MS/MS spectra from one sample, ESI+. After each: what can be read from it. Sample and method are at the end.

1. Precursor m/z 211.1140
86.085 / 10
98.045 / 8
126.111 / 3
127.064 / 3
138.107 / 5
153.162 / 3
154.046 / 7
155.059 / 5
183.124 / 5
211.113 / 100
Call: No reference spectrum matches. Formula: undetermined. Eluted at 7.9 min.

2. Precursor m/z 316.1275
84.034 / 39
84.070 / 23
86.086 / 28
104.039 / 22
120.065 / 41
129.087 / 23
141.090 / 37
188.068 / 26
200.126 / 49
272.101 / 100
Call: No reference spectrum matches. Formula: undetermined. Fragments with one fitting formula: 120.065 C4H10NO3+. Eluted at 8.2 min.

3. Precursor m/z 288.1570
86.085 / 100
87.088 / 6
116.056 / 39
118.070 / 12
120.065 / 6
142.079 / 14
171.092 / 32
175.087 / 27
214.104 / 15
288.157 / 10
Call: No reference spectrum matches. Formula: undetermined. Fragments with one fitting formula: 120.065 C4H10NO3+. Eluted at 8.2 min.

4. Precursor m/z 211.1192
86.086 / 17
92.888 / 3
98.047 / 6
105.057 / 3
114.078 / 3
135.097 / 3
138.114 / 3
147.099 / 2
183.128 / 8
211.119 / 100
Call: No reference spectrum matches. Formula: undetermined. Eluted at 8.3 min.

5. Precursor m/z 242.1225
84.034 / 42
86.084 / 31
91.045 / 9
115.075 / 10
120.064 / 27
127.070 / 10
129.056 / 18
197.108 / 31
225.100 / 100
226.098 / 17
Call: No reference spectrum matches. Formula: undetermined. Fragments with one fitting formula: 120.064 C4H10NO3+. Eluted at 8.4 min.

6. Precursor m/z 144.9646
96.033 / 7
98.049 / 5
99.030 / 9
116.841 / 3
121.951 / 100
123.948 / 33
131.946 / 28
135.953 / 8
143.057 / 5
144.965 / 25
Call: Likely inorganic or metal-containing ion. Eluted at 8.4 min.

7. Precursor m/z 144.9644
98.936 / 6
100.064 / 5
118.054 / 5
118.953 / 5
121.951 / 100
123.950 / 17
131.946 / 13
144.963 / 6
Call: Likely inorganic or metal-containing ion. Eluted at 8.4 min.

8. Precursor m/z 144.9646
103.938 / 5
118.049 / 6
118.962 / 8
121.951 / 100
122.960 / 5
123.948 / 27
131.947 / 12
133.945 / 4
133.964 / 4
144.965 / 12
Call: Likely inorganic or metal-containing ion. Eluted at 8.4 min.

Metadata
Organism listed for the study: Escherichia coli
MS platform: maXis 4G
Preparation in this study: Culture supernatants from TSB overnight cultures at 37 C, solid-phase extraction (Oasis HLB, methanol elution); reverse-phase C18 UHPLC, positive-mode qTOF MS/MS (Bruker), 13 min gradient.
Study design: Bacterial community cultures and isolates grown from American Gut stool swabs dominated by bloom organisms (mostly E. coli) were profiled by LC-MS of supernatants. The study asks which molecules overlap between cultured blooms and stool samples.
Material: culture supernatant
Medium: tryptic soy broth
Extract: solid-phase extraction, methanol eluate
Project: AMG Bloom Attack
